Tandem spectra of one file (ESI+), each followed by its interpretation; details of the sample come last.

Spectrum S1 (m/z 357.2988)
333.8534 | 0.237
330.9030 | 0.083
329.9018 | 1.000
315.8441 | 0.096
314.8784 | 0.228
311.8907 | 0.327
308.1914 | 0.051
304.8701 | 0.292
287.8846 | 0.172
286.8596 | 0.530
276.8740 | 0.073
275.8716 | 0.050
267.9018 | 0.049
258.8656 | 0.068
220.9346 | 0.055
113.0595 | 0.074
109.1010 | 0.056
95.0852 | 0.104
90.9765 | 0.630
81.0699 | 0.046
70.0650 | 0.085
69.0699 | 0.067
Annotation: Best ion formula, uncertain: C21H41O4+. A better scan would help confirm this. Much of the strong signal is not assigned to this ion. Elutes at 0.2 min.

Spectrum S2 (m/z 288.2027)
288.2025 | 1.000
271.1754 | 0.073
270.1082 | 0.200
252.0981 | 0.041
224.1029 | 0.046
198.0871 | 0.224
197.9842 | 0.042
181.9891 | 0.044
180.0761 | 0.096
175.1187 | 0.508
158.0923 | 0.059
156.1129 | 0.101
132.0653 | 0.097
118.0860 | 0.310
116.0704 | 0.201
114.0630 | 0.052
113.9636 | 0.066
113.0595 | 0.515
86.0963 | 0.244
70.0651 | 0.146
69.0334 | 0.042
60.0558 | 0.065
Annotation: Ion C12H26N5O3+, likely [M+H]+ of C12H25N5O3; structure open. Class: Carboxylic acids and derivatives. Elutes at 0.4 min.
Possible structures for C12H25N5O3 [M+H]+ (probability): isoleucylarginine, CCC(C)C(N)C(=O)NC(CCCN=C(N)N)C(=O)O (23%); LR dipeptide, CC(C)CC(N)C(=O)NC(CCCN=C(N)N)C(=O)O (9%); something else (68%)
Annotated peaks: m/z 288.2025 C12H26N5O3+ precursor; m/z 271.1754 C12H23N4O3+; m/z 175.1187 C6H15N4O2+; m/z 158.0923 C6H12N3O2+; m/z 156.1129 C7H14N3O+; m/z 132.0653 C5H10NO3+; m/z 118.0860 C5H12NO2+; m/z 116.0704 C5H10NO2+; m/z 113.0595 C6H9O2+; m/z 86.0963 C5H12N+; m/z 70.0651 C4H8N+; m/z 69.0334 C4H5O+

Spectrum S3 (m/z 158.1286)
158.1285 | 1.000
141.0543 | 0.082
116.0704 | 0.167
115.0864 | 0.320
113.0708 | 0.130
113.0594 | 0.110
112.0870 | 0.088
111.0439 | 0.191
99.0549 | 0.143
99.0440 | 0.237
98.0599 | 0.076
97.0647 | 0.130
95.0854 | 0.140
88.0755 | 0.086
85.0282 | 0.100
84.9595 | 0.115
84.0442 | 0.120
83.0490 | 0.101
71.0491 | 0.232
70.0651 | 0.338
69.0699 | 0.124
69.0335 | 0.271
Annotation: Best ion formula, uncertain: C7H16N3O+. The call may need more than this one scan. Elutes at 0.4 min.
Annotated peaks: m/z 158.1285 C7H16N3O+ precursor; m/z 115.0864 C5H11N2O+; m/z 113.0708 C5H9N2O+; m/z 112.0870 C5H10N3+; m/z 99.0549 C4H7N2O+; m/z 98.0599 C5H8NO+; m/z 97.0647 C6H9O+; m/z 88.0755 C4H10NO+; m/z 84.0442 C4H6NO+; m/z 83.0490 C5H7O+; m/z 71.0491 C4H7O+; m/z 70.0651 C4H8N+; m/z 69.0699 C5H9+; m/z 69.0335 C4H5O+

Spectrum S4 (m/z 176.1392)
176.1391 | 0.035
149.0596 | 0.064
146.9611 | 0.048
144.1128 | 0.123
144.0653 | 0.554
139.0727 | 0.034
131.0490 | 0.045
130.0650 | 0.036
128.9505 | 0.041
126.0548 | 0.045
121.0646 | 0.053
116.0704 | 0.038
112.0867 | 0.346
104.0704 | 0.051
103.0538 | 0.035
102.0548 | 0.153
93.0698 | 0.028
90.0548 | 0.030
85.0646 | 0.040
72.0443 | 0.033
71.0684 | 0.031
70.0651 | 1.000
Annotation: Best ion formula, uncertain: C7H18N3O2+. Elutes at 0.5 min.
Annotated peaks: m/z 176.1391 C7H18N3O2+ precursor; m/z 144.1128 C6H14N3O+; m/z 112.0867 C5H10N3+; m/z 104.0704 C4H10NO2+; m/z 102.0548 C4H8NO2+; m/z 70.0651 C4H8N+

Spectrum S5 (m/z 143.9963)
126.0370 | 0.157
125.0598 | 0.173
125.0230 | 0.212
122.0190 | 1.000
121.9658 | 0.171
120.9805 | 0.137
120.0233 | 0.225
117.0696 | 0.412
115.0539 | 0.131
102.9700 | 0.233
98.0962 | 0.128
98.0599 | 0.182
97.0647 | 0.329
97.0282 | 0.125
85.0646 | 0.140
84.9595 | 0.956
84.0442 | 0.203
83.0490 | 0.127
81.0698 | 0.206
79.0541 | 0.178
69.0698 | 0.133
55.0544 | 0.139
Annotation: By mass alone: 97.0282 C5H5O2+. No confident formula. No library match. Elutes at 1.4 min.

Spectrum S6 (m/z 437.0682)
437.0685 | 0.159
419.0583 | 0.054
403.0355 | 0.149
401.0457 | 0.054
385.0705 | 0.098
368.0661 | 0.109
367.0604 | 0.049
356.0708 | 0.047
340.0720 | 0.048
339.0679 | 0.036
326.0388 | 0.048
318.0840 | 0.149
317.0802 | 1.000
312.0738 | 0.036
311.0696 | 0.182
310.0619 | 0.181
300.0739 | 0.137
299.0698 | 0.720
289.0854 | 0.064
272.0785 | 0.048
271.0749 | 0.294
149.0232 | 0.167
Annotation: Ranked ion formulas (unconfirmed): C15H21N2O9S2+ (92% of fragment height). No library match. Elutes at 2.5 min.

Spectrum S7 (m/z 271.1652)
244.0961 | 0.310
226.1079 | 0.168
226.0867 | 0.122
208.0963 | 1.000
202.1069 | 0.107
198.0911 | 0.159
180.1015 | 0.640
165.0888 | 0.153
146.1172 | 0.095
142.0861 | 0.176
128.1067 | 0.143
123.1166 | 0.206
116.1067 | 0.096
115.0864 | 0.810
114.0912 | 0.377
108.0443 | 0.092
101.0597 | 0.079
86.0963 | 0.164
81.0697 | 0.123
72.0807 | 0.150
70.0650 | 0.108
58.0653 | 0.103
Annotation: Ion C13H23N2O4+, likely [M+NH4]+ of C13H19NO4; structure open. Elutes at 2.7 min.
Annotated peaks: m/z 226.1079 C11H16NO4+; m/z 208.0963 C11H14NO3+; m/z 202.1069 C9H16NO4+; m/z 180.1015 C10H14NO2+; m/z 146.1172 C7H16NO2+; m/z 142.0861 C7H12NO2+; m/z 128.1067 C7H14NO+; m/z 123.1166 C9H15+; m/z 116.1067 C6H14NO+; m/z 115.0864 C5H11N2O+; m/z 114.0912 C6H12NO+; m/z 108.0443 C6H6NO+; m/z 101.0597 C5H9O2+; m/z 86.0963 C5H12N+; m/z 81.0697 C6H9+; m/z 72.0807 C4H10N+; m/z 70.0650 C4H8N+; m/z 58.0653 C3H8N+

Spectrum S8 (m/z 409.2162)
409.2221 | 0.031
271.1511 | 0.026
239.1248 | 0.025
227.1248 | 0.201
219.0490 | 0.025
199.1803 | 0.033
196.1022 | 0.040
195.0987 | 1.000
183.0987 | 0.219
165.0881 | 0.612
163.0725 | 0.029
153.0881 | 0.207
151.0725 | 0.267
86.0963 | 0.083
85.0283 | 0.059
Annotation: By mass alone: 86.0963 C5H12N+, 85.0283 C4H5O2+. No confident formula. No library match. Elutes at 3.0 min.

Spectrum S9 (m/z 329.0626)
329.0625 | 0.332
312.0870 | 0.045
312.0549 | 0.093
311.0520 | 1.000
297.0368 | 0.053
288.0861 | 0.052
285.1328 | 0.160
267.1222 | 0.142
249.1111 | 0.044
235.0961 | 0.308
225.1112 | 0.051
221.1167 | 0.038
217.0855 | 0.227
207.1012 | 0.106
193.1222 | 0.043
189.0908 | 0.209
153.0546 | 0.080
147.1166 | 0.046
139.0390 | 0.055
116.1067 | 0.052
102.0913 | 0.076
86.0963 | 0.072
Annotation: Best ion formula, uncertain: C15H14NaO7+. Elutes at 3.1 min.
Annotated peaks: m/z 329.0625 C15H14NaO7+ precursor; m/z 311.0520 C15H12NaO6+; m/z 297.0368 C14H10NaO6+; m/z 217.0855 C13H13O3+; m/z 189.0908 C12H13O2+; m/z 153.0546 C8H9O3+; m/z 139.0390 C7H7O3+

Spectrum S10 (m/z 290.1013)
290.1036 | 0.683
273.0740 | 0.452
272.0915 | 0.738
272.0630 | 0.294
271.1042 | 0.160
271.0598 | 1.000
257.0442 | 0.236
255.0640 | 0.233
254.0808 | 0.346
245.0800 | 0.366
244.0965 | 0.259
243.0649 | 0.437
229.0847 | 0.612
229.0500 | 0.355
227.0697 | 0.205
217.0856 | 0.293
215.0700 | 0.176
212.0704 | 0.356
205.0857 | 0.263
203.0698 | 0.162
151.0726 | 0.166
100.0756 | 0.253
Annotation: Precursor loses NH3 to 273.0740, H2O to 272.0915, 2 H2O to 254.0808, CH3NO to 245.0800. By mass alone: 100.0756 C5H10NO+. No confident formula. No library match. Elutes at 3.1 min.

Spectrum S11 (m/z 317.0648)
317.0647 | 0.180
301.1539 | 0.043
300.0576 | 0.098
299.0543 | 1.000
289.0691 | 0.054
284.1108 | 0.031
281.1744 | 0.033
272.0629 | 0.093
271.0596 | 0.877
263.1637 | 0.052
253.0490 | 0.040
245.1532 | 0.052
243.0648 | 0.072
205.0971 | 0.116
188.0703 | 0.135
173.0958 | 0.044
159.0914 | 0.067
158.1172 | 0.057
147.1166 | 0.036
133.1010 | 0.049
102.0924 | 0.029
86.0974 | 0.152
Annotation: Precursor loses H2O to 299.0543, CH2O2 to 271.0596. No confident formula. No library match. Elutes at 3.2 min.

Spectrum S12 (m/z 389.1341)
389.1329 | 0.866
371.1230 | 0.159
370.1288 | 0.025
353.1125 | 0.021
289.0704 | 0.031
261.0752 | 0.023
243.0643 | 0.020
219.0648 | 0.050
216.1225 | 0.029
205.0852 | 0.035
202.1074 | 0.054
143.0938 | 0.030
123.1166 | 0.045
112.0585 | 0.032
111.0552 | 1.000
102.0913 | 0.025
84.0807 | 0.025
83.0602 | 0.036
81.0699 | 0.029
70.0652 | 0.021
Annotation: Precursor loses H2O to 371.1230. Ranked ion formulas (unconfirmed): C19H21N2O7+ (93% of fragment height). The first would be C19H20N2O7 as [M+H]+. If C19H21N2O7+: main product ions: 371.1230 C19H19N2O6+, 219.0648 C12H11O4+, 202.1074 C9H16NO4+, 123.1166 C9H15+, 111.0552 C5H7N2O+. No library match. Elutes at 3.3 min.

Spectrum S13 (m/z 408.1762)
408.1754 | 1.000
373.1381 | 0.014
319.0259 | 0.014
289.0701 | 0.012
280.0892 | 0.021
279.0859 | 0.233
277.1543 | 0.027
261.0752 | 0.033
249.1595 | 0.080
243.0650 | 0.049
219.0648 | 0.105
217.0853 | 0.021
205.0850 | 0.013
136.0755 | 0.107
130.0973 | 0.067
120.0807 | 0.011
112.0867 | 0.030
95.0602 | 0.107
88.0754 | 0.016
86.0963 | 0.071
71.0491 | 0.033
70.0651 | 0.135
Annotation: Ranked ion formulas (unconfirmed): C19H26N3O7+ (94% of fragment height). The first would be C19H25N3O7 as [M+H]+. If C19H26N3O7+: fragment formulas: 373.1381 C19H21N2O6+, 289.0701 C15H13O6+, 279.0859 C14H15O6+, 277.1543 C15H21N2O3+, 261.0752 C14H13O5+, 249.1595 C14H21N2O2+, 243.0650 C14H11O4+, 219.0648 C12H11O4+, 217.0853 C13H13O3+, 205.0850 C12H13O3+, 136.0755 C8H10NO+, 130.0973 C5H12N3O+, 120.0807 C8H10N+, 112.0867 C5H10N3+, 95.0602 C5H7N2+, 88.0754 C4H10NO+, 86.0963 C5H12N+, 71.0491 C4H7O+, 70.0651 C4H8N+. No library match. Elutes at 3.4 min.

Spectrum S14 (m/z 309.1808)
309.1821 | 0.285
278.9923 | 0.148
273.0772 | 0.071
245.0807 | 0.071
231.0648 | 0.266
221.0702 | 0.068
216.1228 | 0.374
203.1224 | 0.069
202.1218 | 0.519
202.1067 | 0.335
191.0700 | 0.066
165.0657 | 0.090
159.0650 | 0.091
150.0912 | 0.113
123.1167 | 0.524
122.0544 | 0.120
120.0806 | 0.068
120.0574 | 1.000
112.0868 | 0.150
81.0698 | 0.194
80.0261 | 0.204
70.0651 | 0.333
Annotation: Best ion formula, uncertain: C16H25N2O4+. The call may need more than this one scan. Elutes at 3.5 min.
Annotated peaks: m/z 309.1821 C16H25N2O4+ precursor; m/z 216.1228 C10H18NO4+; m/z 202.1218 C13H16NO+; m/z 202.1067 C9H16NO4+; m/z 191.0700 C11H11O3+; m/z 165.0657 C8H9N2O2+; m/z 159.0650 C7H11O4+; m/z 150.0912 C9H12NO+; m/z 123.1167 C9H15+; m/z 120.0806 C8H10N+; m/z 120.0574 C8H8O+•; m/z 81.0698 C6H9+; m/z 80.0261 C5H4O+•; m/z 70.0651 C4H8N+

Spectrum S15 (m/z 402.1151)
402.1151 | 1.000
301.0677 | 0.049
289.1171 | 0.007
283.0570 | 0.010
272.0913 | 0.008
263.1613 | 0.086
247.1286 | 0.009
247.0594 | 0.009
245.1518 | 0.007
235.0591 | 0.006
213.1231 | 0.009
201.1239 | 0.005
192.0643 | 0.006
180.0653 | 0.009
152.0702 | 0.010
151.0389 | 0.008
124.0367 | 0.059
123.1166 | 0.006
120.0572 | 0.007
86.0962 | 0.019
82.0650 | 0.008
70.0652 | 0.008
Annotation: By mass alone: 152.0702 C8H10NO2+, 123.1166 C9H15+, 86.0962 C5H12N+, 82.0650 C5H8N+, 70.0652 C4H8N+. No confident formula. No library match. Elutes at 3.6 min.

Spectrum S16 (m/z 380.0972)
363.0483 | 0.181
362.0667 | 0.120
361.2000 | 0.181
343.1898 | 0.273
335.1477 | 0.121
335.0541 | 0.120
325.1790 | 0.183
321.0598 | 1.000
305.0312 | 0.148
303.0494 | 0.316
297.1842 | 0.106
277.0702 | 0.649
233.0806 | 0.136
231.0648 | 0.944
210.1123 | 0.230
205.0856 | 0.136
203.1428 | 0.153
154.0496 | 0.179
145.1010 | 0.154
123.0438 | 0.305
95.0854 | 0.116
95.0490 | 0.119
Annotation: Best ion formula, uncertain: C17H18NO9+. Elutes at 3.8 min.
Annotated peaks: m/z 321.0598 C15H13O8+; m/z 303.0494 C15H11O7+; m/z 277.0702 C14H13O6+; m/z 233.0806 C13H13O4+; m/z 231.0648 C13H11O4+; m/z 205.0856 C12H13O3+; m/z 154.0496 C7H8NO3+; m/z 145.1010 C11H13+; m/z 123.0438 C7H7O2+; m/z 95.0854 C7H11+; m/z 95.0490 C6H7O+

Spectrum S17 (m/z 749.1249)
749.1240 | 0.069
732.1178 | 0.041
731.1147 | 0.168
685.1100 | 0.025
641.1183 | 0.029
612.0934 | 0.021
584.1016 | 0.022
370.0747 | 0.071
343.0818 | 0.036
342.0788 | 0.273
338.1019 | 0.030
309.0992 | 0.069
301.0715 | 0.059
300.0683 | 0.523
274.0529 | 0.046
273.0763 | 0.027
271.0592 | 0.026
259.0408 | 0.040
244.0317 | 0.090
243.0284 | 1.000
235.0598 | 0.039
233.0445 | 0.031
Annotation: Precursor loses H2O to 731.1147. Ranked ion formulas (unconfirmed): C26H29N4O22+ (97% of fragment height). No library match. Elutes at 4.2 min.

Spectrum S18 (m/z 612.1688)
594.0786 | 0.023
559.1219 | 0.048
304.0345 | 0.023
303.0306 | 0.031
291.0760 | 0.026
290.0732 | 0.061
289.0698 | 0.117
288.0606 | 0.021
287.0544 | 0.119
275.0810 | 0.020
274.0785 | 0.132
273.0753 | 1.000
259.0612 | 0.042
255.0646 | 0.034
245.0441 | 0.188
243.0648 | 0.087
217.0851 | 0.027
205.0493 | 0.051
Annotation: Ion C30H30NO13+, likely [M+NH4]+ of C30H26O13; structure open. Elutes at 4.9 min.
Annotated peaks: m/z 559.1219 C30H23O11+; m/z 289.0698 C15H13O6+; m/z 287.0544 C15H11O6+; m/z 273.0753 C15H13O5+; m/z 245.0441 C13H9O5+; m/z 243.0648 C14H11O4+; m/z 205.0493 C11H9O4+

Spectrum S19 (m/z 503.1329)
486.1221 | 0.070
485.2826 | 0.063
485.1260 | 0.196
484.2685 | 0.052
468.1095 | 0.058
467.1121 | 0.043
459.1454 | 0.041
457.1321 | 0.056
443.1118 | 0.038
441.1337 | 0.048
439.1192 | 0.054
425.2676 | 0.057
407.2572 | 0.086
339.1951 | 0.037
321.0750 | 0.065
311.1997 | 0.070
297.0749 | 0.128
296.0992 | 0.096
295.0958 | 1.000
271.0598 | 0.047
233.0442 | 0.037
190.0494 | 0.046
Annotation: Ion C28H23O9+, likely [M+H]+ of C28H22O9; structure open. Elutes at 4.9 min.
Annotated peaks: m/z 467.1121 C28H19O7+; m/z 441.1337 C27H21O6+; m/z 321.0750 C19H13O5+; m/z 297.0749 C17H13O5+; m/z 295.0958 C18H15O4+; m/z 271.0598 C15H11O5+

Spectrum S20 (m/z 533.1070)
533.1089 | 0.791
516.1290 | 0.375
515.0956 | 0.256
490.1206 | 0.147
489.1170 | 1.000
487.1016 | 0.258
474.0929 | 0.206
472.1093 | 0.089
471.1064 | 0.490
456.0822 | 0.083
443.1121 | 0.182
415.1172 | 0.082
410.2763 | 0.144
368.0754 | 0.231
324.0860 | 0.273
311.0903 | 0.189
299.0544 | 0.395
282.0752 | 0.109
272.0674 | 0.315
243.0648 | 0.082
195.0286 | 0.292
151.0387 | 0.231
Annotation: Best ion formula, uncertain: C28H21O11+. Elutes at 5.0 min.
Annotated peaks: m/z 533.1089 C28H21O11+ precursor; m/z 515.0956 C28H19O10+; m/z 489.1170 C27H21O9+; m/z 487.1016 C27H19O9+; m/z 474.0929 C26H18O9+•; m/z 471.1064 C27H19O8+; m/z 443.1121 C26H19O7+; m/z 415.1172 C25H19O6+; m/z 311.0903 C18H15O5+; m/z 299.0544 C16H11O6+; m/z 272.0674 C15H12O5+•; m/z 243.0648 C14H11O4+; m/z 195.0286 C9H7O5+; m/z 151.0387 C8H7O3+

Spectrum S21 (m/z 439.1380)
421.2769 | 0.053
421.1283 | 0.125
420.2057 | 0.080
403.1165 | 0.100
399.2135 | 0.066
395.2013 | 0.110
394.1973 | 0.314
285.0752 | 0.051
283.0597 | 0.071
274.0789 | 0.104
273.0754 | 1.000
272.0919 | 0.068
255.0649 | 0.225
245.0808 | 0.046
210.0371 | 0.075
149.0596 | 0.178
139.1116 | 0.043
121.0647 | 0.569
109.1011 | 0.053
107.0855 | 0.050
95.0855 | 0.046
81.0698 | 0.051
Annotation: Ion C24H23O8+, likely [M+H]+ of C24H22O8; structure open. Elutes at 5.1 min.
Annotated peaks: m/z 421.1283 C24H21O7+; m/z 403.1165 C24H19O6+; m/z 285.0752 C16H13O5+; m/z 283.0597 C16H11O5+; m/z 273.0754 C15H13O5+; m/z 255.0649 C15H11O4+; m/z 245.0808 C14H13O4+; m/z 149.0596 C9H9O2+; m/z 139.1116 C9H15O+; m/z 121.0647 C8H9O+; m/z 109.1011 C8H13+; m/z 107.0855 C8H11+; m/z 95.0855 C7H11+; m/z 81.0698 C6H9+

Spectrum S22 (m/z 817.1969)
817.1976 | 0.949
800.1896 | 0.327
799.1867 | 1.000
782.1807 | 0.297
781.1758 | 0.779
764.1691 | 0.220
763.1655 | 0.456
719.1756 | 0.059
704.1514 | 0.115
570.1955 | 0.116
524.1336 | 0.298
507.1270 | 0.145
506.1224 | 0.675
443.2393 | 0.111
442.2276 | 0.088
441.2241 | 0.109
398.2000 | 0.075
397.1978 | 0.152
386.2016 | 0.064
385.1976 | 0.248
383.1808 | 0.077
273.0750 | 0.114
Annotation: Precursor loses H2O to 799.1867, 2 H2O to 781.1758, 3 H2O to 763.1655. No confident formula. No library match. Elutes at 5.5 min.

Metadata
Sample origin: Alternaria
Instrument: Q Exactive
Study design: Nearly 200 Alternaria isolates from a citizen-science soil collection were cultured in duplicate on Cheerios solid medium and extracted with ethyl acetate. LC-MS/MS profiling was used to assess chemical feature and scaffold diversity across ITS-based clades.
This injection: material: fungal culture extract; time: 3 weeks; method: C18 reverse phase, positive ESI, Q Exactive; extract: ethyl acetate
Project: Chemical and Genetic Fungal Diversity
